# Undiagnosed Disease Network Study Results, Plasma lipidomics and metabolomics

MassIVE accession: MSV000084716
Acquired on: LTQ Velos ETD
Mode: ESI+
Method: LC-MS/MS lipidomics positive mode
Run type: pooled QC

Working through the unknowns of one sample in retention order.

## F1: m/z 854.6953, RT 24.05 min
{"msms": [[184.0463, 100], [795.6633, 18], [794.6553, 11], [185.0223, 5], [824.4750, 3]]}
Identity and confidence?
Ion formula probably C50H97NO7P+. This scan alone may not settle the call.

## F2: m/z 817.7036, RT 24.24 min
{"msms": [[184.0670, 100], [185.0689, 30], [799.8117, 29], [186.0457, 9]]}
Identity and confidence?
Ion formula probably C47H96N2O6P+. The selected precursor is its M+2 isotope peak.

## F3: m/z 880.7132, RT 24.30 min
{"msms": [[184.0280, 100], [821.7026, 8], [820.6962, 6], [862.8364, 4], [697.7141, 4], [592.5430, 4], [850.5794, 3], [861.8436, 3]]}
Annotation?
Ion formula probably C52H99NO7P+.
Peak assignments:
- 184.0280 = C8H9O3P+•
- 820.6962 = C50H95NO5P+ (loss of C2H4O2)

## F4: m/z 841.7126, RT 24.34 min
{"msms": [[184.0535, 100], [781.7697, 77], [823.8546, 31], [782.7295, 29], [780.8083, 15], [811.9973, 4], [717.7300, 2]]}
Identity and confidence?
Ion formula probably C49H98N2O6P+. This scan alone may not settle the call.

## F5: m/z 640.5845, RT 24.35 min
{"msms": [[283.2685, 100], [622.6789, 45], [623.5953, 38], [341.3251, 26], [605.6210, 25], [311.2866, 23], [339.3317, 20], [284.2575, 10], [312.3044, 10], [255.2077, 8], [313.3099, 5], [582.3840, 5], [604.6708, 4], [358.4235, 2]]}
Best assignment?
Ion formula probably C39H78NO5+. Much of the strong signal is not assigned to this ion.

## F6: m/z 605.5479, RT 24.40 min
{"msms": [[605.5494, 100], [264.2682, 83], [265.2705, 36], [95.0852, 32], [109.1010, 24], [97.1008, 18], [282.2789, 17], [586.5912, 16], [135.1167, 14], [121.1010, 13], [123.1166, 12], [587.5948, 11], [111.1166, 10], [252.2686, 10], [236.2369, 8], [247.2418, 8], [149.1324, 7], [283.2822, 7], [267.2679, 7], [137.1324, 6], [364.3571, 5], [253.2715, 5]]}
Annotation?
Ion formula probably C39H73O4+. This scan alone may not settle the call.

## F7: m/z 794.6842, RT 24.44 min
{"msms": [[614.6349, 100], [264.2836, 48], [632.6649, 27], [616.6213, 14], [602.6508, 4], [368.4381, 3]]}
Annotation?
Ion C48H92NO7+, likely [M+H-H2O]+ of C48H93NO8; structure open. Class: Sphingolipids. This scan alone may not settle the call.

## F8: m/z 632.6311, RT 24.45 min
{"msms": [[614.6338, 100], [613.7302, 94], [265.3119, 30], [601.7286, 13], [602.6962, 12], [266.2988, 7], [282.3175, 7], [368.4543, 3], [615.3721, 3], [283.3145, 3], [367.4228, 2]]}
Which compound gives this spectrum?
Ion formula C42H82NO2+; adduct and structure open. This scan alone may not settle the call. Much of the strong signal is not assigned to this ion.

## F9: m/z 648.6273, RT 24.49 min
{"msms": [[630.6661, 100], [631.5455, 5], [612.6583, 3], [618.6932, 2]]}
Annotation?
Ion formula C42H82NO3+; adduct and structure open. This scan alone may not settle the call. Much of the strong signal is not assigned to this ion.

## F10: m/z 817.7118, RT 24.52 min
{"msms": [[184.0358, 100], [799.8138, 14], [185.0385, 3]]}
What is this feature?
Ion C47H98N2O6P+, likely [M+H]+ of C47H97N2O6P; structure open. Class: Sphingolipids. This scan alone may not settle the call.
Peak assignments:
- 184.0358 = C4H11NO5P+

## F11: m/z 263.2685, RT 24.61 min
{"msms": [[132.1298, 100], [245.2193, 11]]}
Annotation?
Ion formula probably C14H35N2O2+. This scan alone may not settle the call.

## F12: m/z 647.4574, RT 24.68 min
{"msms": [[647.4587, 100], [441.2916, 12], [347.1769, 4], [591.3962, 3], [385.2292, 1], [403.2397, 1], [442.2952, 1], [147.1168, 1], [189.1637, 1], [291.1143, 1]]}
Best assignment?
Tentatively Irgafos 168, CC(C)(C)c1ccc(OP(Oc2ccc(C(C)(C)C)cc2C(C)(C)C)Oc2ccc(C(C)(C)C)cc2C(C)(C)C)c(C(C)(C)C)c1 (C42H63O3P, [M+H]+). Class: Benzene and substituted derivatives.
Peak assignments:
- 147.1168 = C11H15+
- 189.1637 = C14H21+
- 291.1143 = C16H20O3P+
- 347.1769 = C20H28O3P+
- 403.2397 = C24H36O3P+
- 591.3962 = C38H56O3P+ (loss of C4H8)
- 647.4587 = C42H64O3P+ (precursor)
Chance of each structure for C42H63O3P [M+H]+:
- Irgafos 168, CC(C)(C)c1ccc(OP(Oc2ccc(C(C)(C)C)cc2C(C)(C)C)Oc2ccc(C(C)(C)C)cc2C(C)(C)C)c(C(C)(C)C)c1 0.61
- tris(3,5-ditert-butylphenyl) phosphite, CC(C)(C)c1cc(OP(Oc2cc(C(C)(C)C)cc(C(C)(C)C)c2)Oc2cc(C(C)(C)C)cc(C(C)(C)C)c2)cc(C(C)(C)C)c1 0.07
- other 0.32

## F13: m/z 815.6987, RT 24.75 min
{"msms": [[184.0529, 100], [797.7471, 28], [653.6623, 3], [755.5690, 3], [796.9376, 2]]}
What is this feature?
Ion formula probably C47H96N2O6P+.

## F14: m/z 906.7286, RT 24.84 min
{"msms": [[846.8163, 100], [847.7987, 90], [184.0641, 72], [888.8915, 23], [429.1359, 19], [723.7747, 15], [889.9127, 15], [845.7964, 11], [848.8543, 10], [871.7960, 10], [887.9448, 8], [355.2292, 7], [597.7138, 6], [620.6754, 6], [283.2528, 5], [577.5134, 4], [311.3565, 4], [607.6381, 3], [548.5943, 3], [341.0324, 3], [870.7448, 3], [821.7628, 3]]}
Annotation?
Ion formula probably C54H101NO7P+. This scan alone may not settle the call.

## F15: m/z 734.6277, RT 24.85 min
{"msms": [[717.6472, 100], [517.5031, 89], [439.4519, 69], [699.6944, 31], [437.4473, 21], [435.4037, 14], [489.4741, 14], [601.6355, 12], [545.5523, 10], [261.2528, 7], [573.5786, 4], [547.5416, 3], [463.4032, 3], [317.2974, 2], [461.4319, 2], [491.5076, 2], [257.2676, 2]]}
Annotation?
Ion formula C45H84NO6+; adduct and structure open. This scan alone may not settle the call.

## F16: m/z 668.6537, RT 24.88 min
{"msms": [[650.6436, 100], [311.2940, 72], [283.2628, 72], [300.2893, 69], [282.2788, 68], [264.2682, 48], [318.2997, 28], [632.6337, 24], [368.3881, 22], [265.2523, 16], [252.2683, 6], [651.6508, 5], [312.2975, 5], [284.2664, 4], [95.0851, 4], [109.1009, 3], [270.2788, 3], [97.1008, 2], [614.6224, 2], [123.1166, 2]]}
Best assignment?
Probably Cer 42:0;O3, C42H85NO4, as [M+H]+.
Peak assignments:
- 95.0851 = C7H11+
- 252.2683 = C17H34N+
- 264.2682 = C18H34N+
- 265.2523 = C18H33O+
- 282.2788 = C18H36NO+
- 283.2628 = C18H35O2+
- 300.2893 = C18H38NO2+
- 311.2940 = C20H39O2+
- 318.2997 = C18H40NO3+
- 368.3881 = C24H50NO+
- 632.6337 = C42H82NO2+ (loss of 2 H2O)
- 650.6436 = C42H84NO3+ (loss of H2O)

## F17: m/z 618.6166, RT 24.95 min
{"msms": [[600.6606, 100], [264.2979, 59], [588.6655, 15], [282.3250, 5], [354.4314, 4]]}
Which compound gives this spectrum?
Ion formula probably C41H80NO2+. This scan alone may not settle the call. Much of the strong signal is not assigned to this ion.

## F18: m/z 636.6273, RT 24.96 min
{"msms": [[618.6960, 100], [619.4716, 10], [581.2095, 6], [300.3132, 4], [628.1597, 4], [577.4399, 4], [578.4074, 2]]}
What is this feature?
Ion formula probably C41H82NO3+. This scan alone may not settle the call. Much of the strong signal is not assigned to this ion.

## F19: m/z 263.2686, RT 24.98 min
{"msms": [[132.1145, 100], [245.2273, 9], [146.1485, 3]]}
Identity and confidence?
Ion formula probably C14H35N2O2+. This scan alone may not settle the call.

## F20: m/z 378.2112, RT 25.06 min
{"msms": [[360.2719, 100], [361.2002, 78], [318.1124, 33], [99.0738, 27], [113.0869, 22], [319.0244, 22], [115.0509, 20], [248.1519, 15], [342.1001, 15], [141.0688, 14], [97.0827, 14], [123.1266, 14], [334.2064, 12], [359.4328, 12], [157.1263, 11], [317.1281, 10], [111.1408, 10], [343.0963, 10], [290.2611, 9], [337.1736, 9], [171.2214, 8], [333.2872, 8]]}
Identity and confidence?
Ion formula probably C17H32NO8+. This scan alone may not settle the call.

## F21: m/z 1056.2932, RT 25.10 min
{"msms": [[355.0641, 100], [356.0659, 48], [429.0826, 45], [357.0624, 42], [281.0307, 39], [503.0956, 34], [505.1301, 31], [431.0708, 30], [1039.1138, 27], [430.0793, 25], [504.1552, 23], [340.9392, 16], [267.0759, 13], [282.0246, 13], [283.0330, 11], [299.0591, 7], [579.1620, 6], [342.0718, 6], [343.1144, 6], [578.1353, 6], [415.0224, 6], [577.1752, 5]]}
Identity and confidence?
Reads as siloxane background ion. This scan alone may not settle the call.

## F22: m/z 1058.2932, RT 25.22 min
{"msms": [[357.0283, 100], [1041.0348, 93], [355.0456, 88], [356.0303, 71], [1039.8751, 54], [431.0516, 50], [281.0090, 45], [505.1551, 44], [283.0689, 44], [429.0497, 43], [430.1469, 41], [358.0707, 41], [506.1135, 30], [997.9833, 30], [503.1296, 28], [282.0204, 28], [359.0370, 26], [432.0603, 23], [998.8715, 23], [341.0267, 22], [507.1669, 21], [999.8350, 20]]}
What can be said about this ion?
Reads as siloxane background ion. This scan alone may not settle the call.
